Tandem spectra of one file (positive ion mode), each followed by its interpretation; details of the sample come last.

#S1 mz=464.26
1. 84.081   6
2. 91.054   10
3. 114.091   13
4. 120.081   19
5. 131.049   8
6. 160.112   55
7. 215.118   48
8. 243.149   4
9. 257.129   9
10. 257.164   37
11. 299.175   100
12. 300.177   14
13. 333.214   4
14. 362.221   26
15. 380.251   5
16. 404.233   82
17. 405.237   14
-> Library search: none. No formula scored well. Low-mass fragments fit 131.049 C9H7O+, 120.081 C8H10N+, 114.091 C6H12NO+, 91.054 C7H7+, 84.081 C5H10N+. Possible markers: 120.081 (phenylalanine immonium). It comes off at 162 s.

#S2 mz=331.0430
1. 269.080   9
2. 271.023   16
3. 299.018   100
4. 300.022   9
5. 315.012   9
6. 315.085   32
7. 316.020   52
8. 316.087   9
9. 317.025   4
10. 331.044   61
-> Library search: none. No formula scored well. It comes off at 176 s.

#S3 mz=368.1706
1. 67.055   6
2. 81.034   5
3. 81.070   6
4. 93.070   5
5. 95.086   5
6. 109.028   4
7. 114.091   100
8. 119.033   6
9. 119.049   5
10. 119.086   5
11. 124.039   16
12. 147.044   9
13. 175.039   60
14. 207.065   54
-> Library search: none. No formula scored well. Low-mass fragments fit 124.039 C6H6NO2+, 114.091 C6H12NO+, 81.070 C6H9+, 81.034 C5H5O+, 67.055 C5H7+. It comes off at 167 s.

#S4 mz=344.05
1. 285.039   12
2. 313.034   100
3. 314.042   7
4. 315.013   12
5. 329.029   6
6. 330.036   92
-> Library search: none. No formula scored well. It comes off at 157 s.

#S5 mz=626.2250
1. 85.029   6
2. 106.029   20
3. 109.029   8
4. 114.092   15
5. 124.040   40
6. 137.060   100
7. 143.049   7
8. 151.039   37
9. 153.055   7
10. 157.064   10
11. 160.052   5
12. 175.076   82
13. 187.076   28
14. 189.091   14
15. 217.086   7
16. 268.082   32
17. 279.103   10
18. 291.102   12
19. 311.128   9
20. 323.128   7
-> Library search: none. No formula scored well. Low-mass fragments fit 153.055 C8H9O3+, 143.049 C10H7O+, 124.040 C6H6NO2+, 114.092 C6H12NO+, 109.029 C6H5O2+, 85.029 C4H5O2+. It comes off at 164 s.

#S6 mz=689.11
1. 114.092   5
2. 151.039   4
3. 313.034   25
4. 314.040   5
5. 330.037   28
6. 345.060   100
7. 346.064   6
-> Possibly a dimer of the ion at 345.060. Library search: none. No formula scored well. It comes off at 157 s.

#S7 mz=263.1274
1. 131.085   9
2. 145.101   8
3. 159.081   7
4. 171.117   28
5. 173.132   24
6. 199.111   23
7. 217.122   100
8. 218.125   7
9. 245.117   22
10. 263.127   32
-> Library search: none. No formula scored well. Low-mass fragments fit 171.117 C13H15+, 131.085 C10H11+. It comes off at 166 s.

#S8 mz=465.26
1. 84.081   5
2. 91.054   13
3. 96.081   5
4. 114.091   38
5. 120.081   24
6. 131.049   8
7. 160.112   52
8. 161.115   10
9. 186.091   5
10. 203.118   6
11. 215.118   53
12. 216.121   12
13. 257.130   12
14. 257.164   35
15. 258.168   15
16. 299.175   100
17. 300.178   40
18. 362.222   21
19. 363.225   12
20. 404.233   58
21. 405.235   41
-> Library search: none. No formula scored well. Low-mass fragments fit 160.112 C11H14N+, 120.081 C8H10N+, 114.091 C6H12NO+, 96.081 C6H10N+, 91.054 C7H7+, 84.081 C5H10N+. Possible markers: 120.081 (phenylalanine immonium). It comes off at 163 s.

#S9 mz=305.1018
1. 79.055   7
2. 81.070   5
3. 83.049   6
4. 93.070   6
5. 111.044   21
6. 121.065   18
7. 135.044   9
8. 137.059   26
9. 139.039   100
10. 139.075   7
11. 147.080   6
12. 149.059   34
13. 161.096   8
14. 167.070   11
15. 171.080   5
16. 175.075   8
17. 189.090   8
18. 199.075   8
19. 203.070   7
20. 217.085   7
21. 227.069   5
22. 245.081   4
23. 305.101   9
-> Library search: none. No formula scored well. Low-mass fragments fit 121.065 C8H9O+, 111.044 C6H7O2+, 93.070 C7H9+, 83.049 C5H7O+, 79.055 C6H7+. It comes off at 166 s.

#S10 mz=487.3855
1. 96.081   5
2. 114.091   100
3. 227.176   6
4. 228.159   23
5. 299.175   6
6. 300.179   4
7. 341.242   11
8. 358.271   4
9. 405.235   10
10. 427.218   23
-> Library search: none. No formula scored well. Low-mass fragments fit 114.091 C6H12NO+. It comes off at 163 s.

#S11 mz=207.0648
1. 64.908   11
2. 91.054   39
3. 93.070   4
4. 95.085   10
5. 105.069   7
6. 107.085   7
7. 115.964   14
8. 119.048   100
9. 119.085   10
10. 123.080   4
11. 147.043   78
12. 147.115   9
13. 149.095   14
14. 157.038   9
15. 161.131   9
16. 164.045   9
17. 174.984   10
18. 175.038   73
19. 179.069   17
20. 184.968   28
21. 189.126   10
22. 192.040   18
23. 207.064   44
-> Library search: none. No formula scored well. Low-mass fragments fit 164.045 C7H6N3O2+, 91.054 C7H7+. Possible markers: 91.054 (benzyl or tropylium). It comes off at 175 s.

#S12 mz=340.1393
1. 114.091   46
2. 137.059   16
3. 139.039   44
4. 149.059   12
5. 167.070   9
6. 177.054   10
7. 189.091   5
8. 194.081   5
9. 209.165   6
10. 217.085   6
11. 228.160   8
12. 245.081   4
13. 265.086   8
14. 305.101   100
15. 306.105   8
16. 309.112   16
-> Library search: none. No formula scored well. Low-mass fragments fit 139.039 C7H7O3+, 114.091 C6H12NO+. It comes off at 167 s.

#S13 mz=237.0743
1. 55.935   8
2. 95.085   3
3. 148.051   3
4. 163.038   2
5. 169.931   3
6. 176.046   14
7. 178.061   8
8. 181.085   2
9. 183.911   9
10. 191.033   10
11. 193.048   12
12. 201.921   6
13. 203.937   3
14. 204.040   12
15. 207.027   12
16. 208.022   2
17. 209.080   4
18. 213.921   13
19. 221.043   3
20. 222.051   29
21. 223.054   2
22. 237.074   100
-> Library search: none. No formula scored well. Low-mass fragments fit 95.085 C7H11+. It comes off at 175 s.

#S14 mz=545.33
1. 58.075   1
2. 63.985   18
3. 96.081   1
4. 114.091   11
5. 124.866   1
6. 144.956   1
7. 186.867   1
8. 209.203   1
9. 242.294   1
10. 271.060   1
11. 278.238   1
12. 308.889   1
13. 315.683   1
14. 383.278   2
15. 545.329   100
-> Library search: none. No formula scored well. Low-mass fragments fit 114.091 C6H12NO+, 96.081 C6H10N+. It comes off at 166 s.

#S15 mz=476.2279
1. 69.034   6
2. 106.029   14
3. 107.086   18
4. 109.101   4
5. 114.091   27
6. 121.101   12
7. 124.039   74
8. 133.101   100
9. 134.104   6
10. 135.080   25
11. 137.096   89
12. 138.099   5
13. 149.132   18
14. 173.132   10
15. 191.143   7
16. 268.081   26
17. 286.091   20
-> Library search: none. No formula scored well. Low-mass fragments fit 137.096 C9H13O+, 135.080 C9H11O+, 124.039 C6H6NO2+, 114.091 C6H12NO+, 107.086 C8H11+, 69.034 C4H5O+. It comes off at 168 s.

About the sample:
Species: Euphorbiaceae
Mass spectrometer: Q-Exactive Plus
Preparation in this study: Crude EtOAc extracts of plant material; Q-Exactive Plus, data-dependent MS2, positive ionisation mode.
This injection: material: plant crude extract; extract: ethyl acetate; setting: New Caledonia; method: Q-Exactive Plus, ddMS2, positive mode
Data set: New Caledonian Euphorbiaceae part1
Repository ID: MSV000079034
